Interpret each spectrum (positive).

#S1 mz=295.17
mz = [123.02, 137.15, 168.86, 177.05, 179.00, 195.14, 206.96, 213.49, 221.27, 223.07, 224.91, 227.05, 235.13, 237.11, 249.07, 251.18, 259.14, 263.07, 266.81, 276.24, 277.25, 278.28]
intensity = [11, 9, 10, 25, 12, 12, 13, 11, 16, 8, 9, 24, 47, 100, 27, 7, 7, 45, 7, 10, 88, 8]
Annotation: Ion formula probably C20H23O2+. The call may need more than this one scan. It comes off at 20.0 min.

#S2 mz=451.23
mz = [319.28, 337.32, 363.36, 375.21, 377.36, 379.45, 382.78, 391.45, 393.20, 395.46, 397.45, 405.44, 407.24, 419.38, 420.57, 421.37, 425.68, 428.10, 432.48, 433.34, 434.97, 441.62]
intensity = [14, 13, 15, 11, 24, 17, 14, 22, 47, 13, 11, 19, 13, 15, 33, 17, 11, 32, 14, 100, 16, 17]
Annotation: Ion formula probably C22H36NaO8+. The call may need more than this one scan. It comes off at 21.0 min.

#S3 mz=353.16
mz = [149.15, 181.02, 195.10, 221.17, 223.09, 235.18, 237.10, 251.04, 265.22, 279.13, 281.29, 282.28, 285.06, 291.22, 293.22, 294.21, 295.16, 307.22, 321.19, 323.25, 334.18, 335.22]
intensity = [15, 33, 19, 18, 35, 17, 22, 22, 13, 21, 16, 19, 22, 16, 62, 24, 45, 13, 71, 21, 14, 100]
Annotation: Ion formula probably C16H26NaO7+. The call may need more than this one scan. It comes off at 19.7 min.

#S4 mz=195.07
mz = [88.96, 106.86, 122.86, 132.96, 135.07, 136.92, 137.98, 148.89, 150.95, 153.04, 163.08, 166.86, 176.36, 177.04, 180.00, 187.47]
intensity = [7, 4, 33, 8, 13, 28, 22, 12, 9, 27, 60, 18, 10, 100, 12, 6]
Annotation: Ion formula probably C7H15O4S+. The call may need more than this one scan. It comes off at 18.8 min.

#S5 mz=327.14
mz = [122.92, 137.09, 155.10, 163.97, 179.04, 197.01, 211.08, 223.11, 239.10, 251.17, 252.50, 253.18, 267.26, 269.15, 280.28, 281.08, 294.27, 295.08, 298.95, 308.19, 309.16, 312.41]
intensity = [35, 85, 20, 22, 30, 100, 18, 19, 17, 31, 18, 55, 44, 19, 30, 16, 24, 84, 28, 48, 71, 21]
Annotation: Ion formula probably C14H24NaO7+. The call may need more than this one scan. It comes off at 20.5 min.

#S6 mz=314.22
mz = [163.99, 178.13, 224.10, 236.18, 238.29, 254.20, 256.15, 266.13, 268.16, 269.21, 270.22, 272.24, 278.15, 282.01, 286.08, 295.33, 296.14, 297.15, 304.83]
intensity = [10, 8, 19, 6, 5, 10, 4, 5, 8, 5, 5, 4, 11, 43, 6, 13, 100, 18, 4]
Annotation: Ion formula probably C13H32NO7+. The call may need more than this one scan. It comes off at 3.7 min.

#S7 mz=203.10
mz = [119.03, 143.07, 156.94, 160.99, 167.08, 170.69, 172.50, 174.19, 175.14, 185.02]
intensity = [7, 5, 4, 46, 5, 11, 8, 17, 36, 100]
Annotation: Ion formula probably C11H16NaO2+. The call may need more than this one scan. It comes off at 3.8 min.

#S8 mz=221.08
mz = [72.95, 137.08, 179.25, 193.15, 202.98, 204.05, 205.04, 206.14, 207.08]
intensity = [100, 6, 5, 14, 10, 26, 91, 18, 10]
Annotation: Ion formula probably C10H14NaO4+. The call may need more than this one scan. It comes off at 0.0 min.

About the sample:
Sample origin: Actaea racemosa
Instrument: LTQ XL
Preparation in this study: Plant material and supplements extracted; some extracts fractionated by water-methanol steps; analysed by LC-MS/MS on an LTQ XL.
Sample: material: commercial supplement
Study: Analysis of botanicals and botanical supplements by LC-MS/MS-based molecular networking: approaches for annotating plant metabolites and authentication
